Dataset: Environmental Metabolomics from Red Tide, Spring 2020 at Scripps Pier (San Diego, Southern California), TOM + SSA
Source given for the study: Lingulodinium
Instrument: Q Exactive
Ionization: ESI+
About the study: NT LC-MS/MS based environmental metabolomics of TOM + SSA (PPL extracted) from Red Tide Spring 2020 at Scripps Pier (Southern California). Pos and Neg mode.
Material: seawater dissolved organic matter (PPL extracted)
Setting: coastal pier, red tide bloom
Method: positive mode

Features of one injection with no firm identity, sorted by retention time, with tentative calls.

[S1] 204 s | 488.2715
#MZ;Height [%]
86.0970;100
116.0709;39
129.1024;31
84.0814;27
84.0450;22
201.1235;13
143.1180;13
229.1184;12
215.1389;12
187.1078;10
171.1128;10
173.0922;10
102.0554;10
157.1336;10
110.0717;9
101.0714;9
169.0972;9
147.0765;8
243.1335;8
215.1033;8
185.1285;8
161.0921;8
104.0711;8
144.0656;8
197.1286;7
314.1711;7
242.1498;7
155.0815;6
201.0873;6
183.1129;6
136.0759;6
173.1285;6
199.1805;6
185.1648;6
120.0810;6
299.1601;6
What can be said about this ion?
Likely formula C21H37N5O8 ([M+H]+, ion C21H38N5O8+). This scan alone may not settle the call.
Peak formulas, by exact mass: 314.1711: C14H24N3O5+; 299.1601: C14H23N2O5+; 243.1335: C11H19N2O4+; 242.1498: C11H20N3O3+; 229.1184: C10H17N2O4+; 215.1389: C10H19N2O3+; 215.1033: C9H15N2O4+; 201.1235: C9H17N2O3+; 201.0873: C8H13N2O4+; 199.1805: C11H23N2O+; 197.1286: C10H17N2O2+; 187.1078: C8H15N2O3+; 185.1648: C10H21N2O+; 185.1285: C9H17N2O2+; 183.1129: C9H15N2O2+; 173.1285: C8H17N2O2+; 173.0922: C7H13N2O3+; 171.1128: C8H15N2O2+; 169.0972: C8H13N2O2+; 161.0921: C6H13N2O3+; 157.1336: C8H17N2O+; 155.0815: C7H11N2O2+; 147.0765: C5H11N2O3+; 144.0656: C6H10NO3+; 143.1180: C7H15N2O+; 136.0759: C8H10NO+; 129.1024: C6H13N2O+; 116.0709: C5H10NO2+; 110.0717: C5H8N3+; 104.0711: C4H10NO2+; 102.0554: C4H8NO2+; 101.0714: C4H9N2O+; 86.0970: C5H12N+; 84.0814: C5H10N+; 84.0450: C4H6NO+

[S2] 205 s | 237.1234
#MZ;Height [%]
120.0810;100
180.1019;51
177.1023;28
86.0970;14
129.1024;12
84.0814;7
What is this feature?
[M+H]+ of C12H16N2O3; probably methyl (2S)-2-[(2-aminoacetyl)amino]-3-phenylpropanoate, COC(=O)C(Cc1ccccc1)NC(=O)CN or a near isomer.
Candidates for C12H16N2O3 [M+H]+, with the chance of each: 0.75 methyl (2S)-2-[(2-aminoacetyl)amino]-3-phenylpropanoate, COC(=O)C(Cc1ccccc1)NC(=O)CN; 0.25 something else
Peak formulas, by exact mass: 180.1019: C10H14NO2+ loss of C2H3NO; 177.1023: C10H13N2O+ loss of C2H4O2; 129.1024: C6H13N2O+; 86.0970: C5H12N+; 84.0814: C5H10N+

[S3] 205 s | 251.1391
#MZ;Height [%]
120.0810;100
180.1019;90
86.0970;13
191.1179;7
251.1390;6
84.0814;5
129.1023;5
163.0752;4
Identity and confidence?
Tentatively COC(=O)C(Cc1ccccc1)NC(=O)C(C)N or a related isomer (C13H18N2O3, [M+H]+).
Candidates for C13H18N2O3 [M+H]+, with the chance of each: 0.62 COC(=O)C(Cc1ccccc1)NC(=O)C(C)N; 0.38 something else
Peak formulas, by exact mass: 251.1390: C13H19N2O3+ precursor; 191.1179: C11H15N2O+ loss of C2H4O2; 180.1019: C10H14NO2+ loss of C3H5NO; 163.0752: C10H11O2+ loss of C3H8N2O; 129.1023: C6H13N2O+; 86.0970: C5H12N+; 84.0814: C5H10N+

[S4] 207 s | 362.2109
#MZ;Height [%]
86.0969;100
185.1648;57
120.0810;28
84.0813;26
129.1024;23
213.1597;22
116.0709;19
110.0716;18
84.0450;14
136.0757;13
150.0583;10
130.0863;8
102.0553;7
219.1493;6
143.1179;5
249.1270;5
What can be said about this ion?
Tentatively Leu-Val-Met, CSCCC(NC(=O)C(NC(=O)C(N)CC(C)C)C(C)C)C(=O)O or a related isomer (C16H31N3O4S, [M+H]+).
Peak formulas, by exact mass: 249.1270: C10H21N2O3S+; 219.1493: C13H19N2O+; 213.1597: C11H21N2O2+; 185.1648: C10H21N2O+; 150.0583: C5H12NO2S+; 143.1179: C7H15N2O+; 136.0757: C8H10NO+; 130.0863: C6H12NO2+; 129.1024: C6H13N2O+; 116.0709: C5H10NO2+; 110.0716: C5H8N3+; 102.0553: C4H8NO2+; 86.0969: C5H12N+; 84.0813: C5H10N+; 84.0450: C4H6NO+

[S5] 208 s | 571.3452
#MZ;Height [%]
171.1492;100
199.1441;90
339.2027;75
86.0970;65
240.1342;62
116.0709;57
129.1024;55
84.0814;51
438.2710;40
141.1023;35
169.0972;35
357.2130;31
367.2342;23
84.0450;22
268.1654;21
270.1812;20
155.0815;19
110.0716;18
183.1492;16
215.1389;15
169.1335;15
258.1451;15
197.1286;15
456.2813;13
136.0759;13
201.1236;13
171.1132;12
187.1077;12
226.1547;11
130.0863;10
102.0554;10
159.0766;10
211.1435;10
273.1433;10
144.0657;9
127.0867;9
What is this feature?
Likely formula C26H46N6O8 ([M+H]+, ion C26H47N6O8+).
Peak formulas, by exact mass: 456.2813: C21H38N5O6+; 438.2710: C21H36N5O5+; 357.2130: C16H29N4O5+; 270.1812: C13H24N3O3+; 268.1654: C13H22N3O3+; 258.1451: C11H20N3O4+; 240.1342: C11H18N3O3+; 226.1547: C11H20N3O2+; 215.1389: C10H19N2O3+; 211.1435: C11H19N2O2+; 201.1236: C9H17N2O3+; 199.1441: C10H19N2O2+; 197.1286: C10H17N2O2+; 187.1077: C8H15N2O3+; 183.1492: C10H19N2O+; 171.1492: C9H19N2O+; 171.1132: C8H15N2O2+; 169.1335: C9H17N2O+; 169.0972: C8H13N2O2+; 159.0766: C6H11N2O3+; 155.0815: C7H11N2O2+; 144.0657: C6H10NO3+; 141.1023: C7H13N2O+; 136.0759: C8H10NO+; 130.0863: C6H12NO2+; 129.1024: C6H13N2O+; 127.0867: C6H11N2O+; 116.0709: C5H10NO2+; 110.0716: C5H8N3+; 102.0554: C4H8NO2+; 86.0970: C5H12N+; 84.0814: C5H10N+; 84.0450: C4H6NO+

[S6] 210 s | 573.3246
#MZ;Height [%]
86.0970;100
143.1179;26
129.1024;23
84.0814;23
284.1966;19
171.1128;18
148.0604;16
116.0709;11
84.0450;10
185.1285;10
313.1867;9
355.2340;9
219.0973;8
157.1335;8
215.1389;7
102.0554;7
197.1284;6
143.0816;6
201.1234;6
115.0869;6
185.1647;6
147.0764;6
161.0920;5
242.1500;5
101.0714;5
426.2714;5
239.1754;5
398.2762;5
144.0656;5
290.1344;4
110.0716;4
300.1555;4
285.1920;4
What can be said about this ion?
Likely formula C25H44N6O9 ([M+H]+, ion C25H45N6O9+).
Peak formulas, by exact mass: 300.1555: C13H22N3O5+; 290.1344: C11H20N3O6+; 285.1920: C13H25N4O3+; 284.1966: C14H26N3O3+; 242.1500: C11H20N3O3+; 239.1754: C13H23N2O2+; 219.0973: C8H15N2O5+; 215.1389: C10H19N2O3+; 201.1234: C9H17N2O3+; 197.1284: C10H17N2O2+; 185.1647: C10H21N2O+; 185.1285: C9H17N2O2+; 171.1128: C8H15N2O2+; 161.0920: C6H13N2O3+; 157.1335: C8H17N2O+; 148.0604: C5H10NO4+; 147.0764: C5H11N2O3+; 144.0656: C6H10NO3+; 143.1179: C7H15N2O+; 143.0816: C6H11N2O2+; 129.1024: C6H13N2O+; 116.0709: C5H10NO2+; 115.0869: C5H11N2O+; 110.0716: C5H8N3+; 102.0554: C4H8NO2+; 101.0714: C4H9N2O+; 86.0970: C5H12N+; 84.0814: C5H10N+; 84.0450: C4H6NO+

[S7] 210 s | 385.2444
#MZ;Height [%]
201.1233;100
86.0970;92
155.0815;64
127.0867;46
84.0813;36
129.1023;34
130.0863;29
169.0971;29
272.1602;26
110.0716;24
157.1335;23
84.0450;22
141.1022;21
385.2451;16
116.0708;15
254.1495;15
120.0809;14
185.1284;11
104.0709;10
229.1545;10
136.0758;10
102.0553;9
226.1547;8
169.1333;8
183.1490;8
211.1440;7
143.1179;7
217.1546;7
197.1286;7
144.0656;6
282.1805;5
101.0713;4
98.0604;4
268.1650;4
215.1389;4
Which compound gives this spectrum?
Likely formula C18H32N4O5 ([M+H]+, ion C18H33N4O5+). Likely class: Polypeptides. This scan alone may not settle the call.
Peak formulas, by exact mass: 385.2451: C18H33N4O5+ precursor; 282.1805: C14H24N3O3+; 272.1602: C12H22N3O4+; 268.1650: C13H22N3O3+; 254.1495: C12H20N3O3+; 229.1545: C11H21N2O3+; 226.1547: C11H20N3O2+; 217.1546: C10H21N2O3+; 215.1389: C10H19N2O3+; 211.1440: C11H19N2O2+; 201.1233: C9H17N2O3+; 197.1286: C10H17N2O2+; 185.1284: C9H17N2O2+; 183.1490: C10H19N2O+; 169.1333: C9H17N2O+; 169.0971: C8H13N2O2+; 157.1335: C8H17N2O+; 155.0815: C7H11N2O2+; 144.0656: C6H10NO3+; 143.1179: C7H15N2O+; 141.1022: C7H13N2O+; 136.0758: C8H10NO+; 130.0863: C6H12NO2+; 129.1023: C6H13N2O+; 127.0867: C6H11N2O+; 116.0708: C5H10NO2+; 110.0716: C5H8N3+; 104.0709: C4H10NO2+; 102.0553: C4H8NO2+; 101.0713: C4H9N2O+; 98.0604: C5H8NO+; 86.0970: C5H12N+; 84.0813: C5H10N+; 84.0450: C4H6NO+

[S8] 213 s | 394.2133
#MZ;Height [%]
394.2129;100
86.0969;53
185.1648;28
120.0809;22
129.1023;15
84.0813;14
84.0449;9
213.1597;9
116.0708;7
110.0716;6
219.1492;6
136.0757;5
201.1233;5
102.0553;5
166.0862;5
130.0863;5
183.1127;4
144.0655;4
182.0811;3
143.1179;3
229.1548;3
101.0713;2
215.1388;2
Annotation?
By mass alone: 144.0655 C6H10NO3+, 143.1179 C7H15N2O+, 136.0757 C8H10NO+, 130.0863 C6H12NO2+, 129.1023 C6H13N2O+, 116.0708 C5H10NO2+, 110.0716 C5H8N3+, 102.0553 C4H8NO2+, 86.0969 C5H12N+, 84.0813 C5H10N+, 84.0449 C4H6NO+. Possible markers: 86.0969 (leucine or isoleucine immonium), 84.0813 (lysine or pipecolate immonium), 84.0449 (glutamate or glutamine fragment). Formula candidates: C23H28N3O3+ 0.15. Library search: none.

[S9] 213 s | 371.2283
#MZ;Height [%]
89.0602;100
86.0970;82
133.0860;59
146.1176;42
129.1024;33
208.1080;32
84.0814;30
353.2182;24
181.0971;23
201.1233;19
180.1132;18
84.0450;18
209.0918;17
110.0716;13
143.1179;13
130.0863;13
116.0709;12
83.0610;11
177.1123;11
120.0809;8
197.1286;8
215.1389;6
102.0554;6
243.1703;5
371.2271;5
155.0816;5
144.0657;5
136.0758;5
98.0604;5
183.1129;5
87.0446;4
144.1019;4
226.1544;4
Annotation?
Neutral losses: H2O to 353.2182. Formula candidates: C17H31N4O5+ 0.82. The first would be C17H30N4O5 as [M+H]+. Assuming C17H31N4O5+: fragment formulas: 353.2182 C17H29N4O4+, 243.1703 C12H23N2O3+, 226.1544 C11H20N3O2+, 215.1389 C10H19N2O3+, 209.0918 C10H13N2O3+, 208.1080 C10H14N3O2+, 201.1233 C9H17N2O3+, 197.1286 C10H17N2O2+, 183.1129 C9H15N2O2+, 181.0971 C9H13N2O2+, 180.1132 C9H14N3O+, 155.0816 C7H11N2O2+, 146.1176 C7H16NO2+, 144.1019 C7H14NO2+, 144.0657 C6H10NO3+, 143.1179 C7H15N2O+, 136.0758 C8H10NO+, 130.0863 C6H12NO2+, 129.1024 C6H13N2O+, 116.0709 C5H10NO2+, 110.0716 C5H8N3+, 102.0554 C4H8NO2+, 98.0604 C5H8NO+, 87.0446 C4H7O2+, 86.0970 C5H12N+, 84.0814 C5H10N+, 84.0450 C4H6NO+, 83.0610 C4H7N2+. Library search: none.

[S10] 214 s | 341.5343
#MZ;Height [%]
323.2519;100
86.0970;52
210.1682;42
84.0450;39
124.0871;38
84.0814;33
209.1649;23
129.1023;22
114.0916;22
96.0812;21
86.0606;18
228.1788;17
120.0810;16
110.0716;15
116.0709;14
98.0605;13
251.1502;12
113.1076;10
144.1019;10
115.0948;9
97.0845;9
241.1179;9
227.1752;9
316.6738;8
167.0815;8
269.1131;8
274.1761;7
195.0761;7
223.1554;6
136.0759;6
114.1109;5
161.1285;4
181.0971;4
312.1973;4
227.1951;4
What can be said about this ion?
By mass alone: 136.0759 C8H10NO+, 129.1023 C6H13N2O+, 124.0871 C6H10N3+, 116.0709 C5H10NO2+, 114.0916 C6H12NO+, 113.1076 C6H13N2+, 110.0716 C5H8N3+, 98.0605 C5H8NO+, 96.0812 C6H10N+, 86.0970 C5H12N+, 86.0606 C4H8NO+, 84.0814 C5H10N+, 84.0450 C4H6NO+. Possible markers: 110.0716 (histidine immonium), 86.0970 (leucine or isoleucine immonium), 84.0814 (lysine or pipecolate immonium). Formula: undetermined. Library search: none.

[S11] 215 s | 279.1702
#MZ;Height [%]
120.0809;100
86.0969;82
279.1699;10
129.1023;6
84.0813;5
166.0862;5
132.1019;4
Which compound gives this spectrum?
Tentatively H-Phe-Leu-OH, CC(C)CC(NC(=O)C(N)Cc1ccccc1)C(=O)O or a related isomer (C15H22N2O3, [M+H]+).
Peak formulas, by exact mass: 279.1699: C15H23N2O3+ precursor; 166.0862: C9H12NO2+; 132.1019: C6H14NO2+; 129.1023: C6H13N2O+; 86.0969: C5H12N+; 84.0813: C5H10N+

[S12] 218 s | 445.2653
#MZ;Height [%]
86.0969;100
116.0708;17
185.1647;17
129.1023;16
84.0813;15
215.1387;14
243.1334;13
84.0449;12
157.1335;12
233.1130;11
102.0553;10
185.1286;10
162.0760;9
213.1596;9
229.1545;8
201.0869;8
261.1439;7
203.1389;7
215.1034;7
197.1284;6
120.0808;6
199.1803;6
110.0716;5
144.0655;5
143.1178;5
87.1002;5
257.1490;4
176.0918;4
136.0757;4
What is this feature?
Likely formula C20H36N4O7 ([M+H]+, ion C20H37N4O7+).
Peak formulas, by exact mass: 261.1439: C11H21N2O5+; 257.1490: C12H21N2O4+; 243.1334: C11H19N2O4+; 233.1130: C9H17N2O5+; 229.1545: C11H21N2O3+; 215.1387: C10H19N2O3+; 215.1034: C9H15N2O4+; 213.1596: C11H21N2O2+; 203.1389: C9H19N2O3+; 201.0869: C8H13N2O4+; 199.1803: C11H23N2O+; 197.1284: C10H17N2O2+; 185.1647: C10H21N2O+; 185.1286: C9H17N2O2+; 176.0918: C7H14NO4+; 162.0760: C6H12NO4+; 157.1335: C8H17N2O+; 144.0655: C6H10NO3+; 143.1178: C7H15N2O+; 136.0757: C8H10NO+; 129.1023: C6H13N2O+; 116.0708: C5H10NO2+; 110.0716: C5H8N3+; 102.0553: C4H8NO2+; 86.0969: C5H12N+; 84.0813: C5H10N+; 84.0449: C4H6NO+

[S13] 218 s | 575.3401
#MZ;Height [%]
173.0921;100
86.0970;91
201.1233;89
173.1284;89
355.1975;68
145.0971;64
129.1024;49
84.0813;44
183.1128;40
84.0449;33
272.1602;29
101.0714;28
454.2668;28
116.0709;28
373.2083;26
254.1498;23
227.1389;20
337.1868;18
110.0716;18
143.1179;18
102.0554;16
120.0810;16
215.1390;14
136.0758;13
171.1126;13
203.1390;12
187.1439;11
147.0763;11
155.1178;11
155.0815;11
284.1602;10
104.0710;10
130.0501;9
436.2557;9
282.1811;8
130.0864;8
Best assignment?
Tentative composition C25H47N6O9+.
Peak formulas, by exact mass: 454.2668: C21H36N5O6+; 436.2557: C20H38NO9+; 373.2083: C16H29N4O6+; 284.1602: C13H22N3O4+; 282.1811: C14H24N3O3+; 272.1602: C12H22N3O4+; 254.1498: C12H20N3O3+; 227.1389: C11H19N2O3+; 215.1390: C10H19N2O3+; 203.1390: C9H19N2O3+; 201.1233: C9H17N2O3+; 187.1439: C9H19N2O2+; 183.1128: C9H15N2O2+; 173.1284: C8H17N2O2+; 173.0921: C7H13N2O3+; 171.1126: C8H15N2O2+; 155.1178: C8H15N2O+; 155.0815: C7H11N2O2+; 147.0763: C5H11N2O3+; 145.0971: C6H13N2O2+; 143.1179: C7H15N2O+; 136.0758: C8H10NO+; 130.0864: C6H12NO2+; 130.0501: C5H8NO3+; 129.1024: C6H13N2O+; 116.0709: C5H10NO2+; 110.0716: C5H8N3+; 104.0710: C4H10NO2+; 102.0554: C4H8NO2+; 101.0714: C4H9N2O+; 86.0970: C5H12N+; 84.0813: C5H10N+; 84.0449: C4H6NO+

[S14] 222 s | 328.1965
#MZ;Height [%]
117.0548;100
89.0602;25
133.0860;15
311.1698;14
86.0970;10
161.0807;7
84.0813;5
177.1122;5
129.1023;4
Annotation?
Tentatively COC(=O)COCCOCCOCCOCCOCCO or a related isomer (C13H26O8, [M+NH4]+). Likely class: Carboxylic acids and derivatives.
Candidates for C13H26O8 [M+NH4]+, with the chance of each: 0.37 COC(=O)COCCOCCOCCOCCOCCO; 0.63 something else
Peak formulas, by exact mass: 311.1698: C13H27O8+ loss of NH3; 177.1122: C8H17O4+; 161.0807: C7H13O4+; 133.0860: C6H13O3+; 117.0548: C5H9O3+; 89.0602: C4H9O2+

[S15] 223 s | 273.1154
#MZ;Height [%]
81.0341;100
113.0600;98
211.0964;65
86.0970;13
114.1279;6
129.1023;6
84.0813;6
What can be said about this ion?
By mass alone: 113.0600 C6H9O2+, 81.0341 C5H5O+. Formula: undetermined. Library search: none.

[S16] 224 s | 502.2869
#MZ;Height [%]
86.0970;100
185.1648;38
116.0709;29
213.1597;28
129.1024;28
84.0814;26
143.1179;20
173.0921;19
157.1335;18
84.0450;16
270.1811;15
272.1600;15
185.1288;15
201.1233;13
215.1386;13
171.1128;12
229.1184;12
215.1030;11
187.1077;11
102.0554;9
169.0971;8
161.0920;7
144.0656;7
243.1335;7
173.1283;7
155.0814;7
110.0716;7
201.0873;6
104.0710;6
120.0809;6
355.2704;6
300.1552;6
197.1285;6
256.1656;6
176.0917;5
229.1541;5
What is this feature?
Tentative composition C22H40N5O8+. The call may need more than this one scan.
Peak formulas, by exact mass: 355.2704: C18H35N4O3+; 300.1552: C13H22N3O5+; 272.1600: C12H22N3O4+; 270.1811: C13H24N3O3+; 256.1656: C12H22N3O3+; 243.1335: C11H19N2O4+; 229.1541: C11H21N2O3+; 229.1184: C10H17N2O4+; 215.1386: C10H19N2O3+; 215.1030: C9H15N2O4+; 213.1597: C11H21N2O2+; 201.1233: C9H17N2O3+; 201.0873: C8H13N2O4+; 197.1285: C10H17N2O2+; 187.1077: C8H15N2O3+; 185.1648: C10H21N2O+; 185.1288: C9H17N2O2+; 176.0917: C7H14NO4+; 173.1283: C8H17N2O2+; 173.0921: C7H13N2O3+; 171.1128: C8H15N2O2+; 169.0971: C8H13N2O2+; 161.0920: C6H13N2O3+; 157.1335: C8H17N2O+; 155.0814: C7H11N2O2+; 144.0656: C6H10NO3+; 143.1179: C7H15N2O+; 129.1024: C6H13N2O+; 116.0709: C5H10NO2+; 110.0716: C5H8N3+; 104.0710: C4H10NO2+; 102.0554: C4H8NO2+; 86.0970: C5H12N+; 84.0814: C5H10N+; 84.0450: C4H6NO+
